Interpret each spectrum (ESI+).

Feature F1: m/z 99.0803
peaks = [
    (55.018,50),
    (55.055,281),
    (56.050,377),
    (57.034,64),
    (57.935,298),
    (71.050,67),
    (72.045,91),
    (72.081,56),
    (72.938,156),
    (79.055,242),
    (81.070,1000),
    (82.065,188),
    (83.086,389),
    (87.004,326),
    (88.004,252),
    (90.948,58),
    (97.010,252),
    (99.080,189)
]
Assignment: Precursor loses H2O to 81.070. C6H11O+; most likely C6H10O as [M+H]+. No structure assigned. The spectrum may be mixed. Retention time: 19.9 min. Energy setting: 30.

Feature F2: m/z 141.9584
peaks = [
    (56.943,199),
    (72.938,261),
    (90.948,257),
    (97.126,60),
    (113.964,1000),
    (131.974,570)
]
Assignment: Likely inorganic or metal-containing ion. Retention time: 20.0 min. Energy setting: 30.

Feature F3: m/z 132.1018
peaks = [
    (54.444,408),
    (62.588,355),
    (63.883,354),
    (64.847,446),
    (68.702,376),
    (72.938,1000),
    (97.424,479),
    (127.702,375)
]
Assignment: Best ion formula, uncertain: C6H14NO2+. A better scan would help confirm this. Some main peaks are unassigned, so the spectrum may be mixed. Retention time: 20.0 min. Energy setting: 30.

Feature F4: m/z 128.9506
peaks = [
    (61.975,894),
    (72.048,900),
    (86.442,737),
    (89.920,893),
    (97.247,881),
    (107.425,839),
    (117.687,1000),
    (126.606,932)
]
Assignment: Best ion formula, uncertain: C2H3Cl2O2+. Some main peaks are unassigned, so the spectrum may be mixed. Retention time: 20.0 min. Energy setting: 30.

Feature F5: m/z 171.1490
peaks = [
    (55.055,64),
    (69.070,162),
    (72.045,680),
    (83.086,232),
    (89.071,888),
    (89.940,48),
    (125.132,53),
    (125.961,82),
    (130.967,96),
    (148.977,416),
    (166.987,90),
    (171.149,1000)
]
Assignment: C9H19N2O+; most likely C9H18N2O as [M+H]+. No structure assigned. Retention time: 20.0 min. Energy setting: 30.
Candidates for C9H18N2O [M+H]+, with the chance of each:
- 3-Cyclohexyl-1,1-dimethylurea, CN(C)C(=O)NC1CCCCC1, p=0.49
- none of these, p=0.51

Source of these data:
MS platform: Thermo Scientific Q Exactive Plus
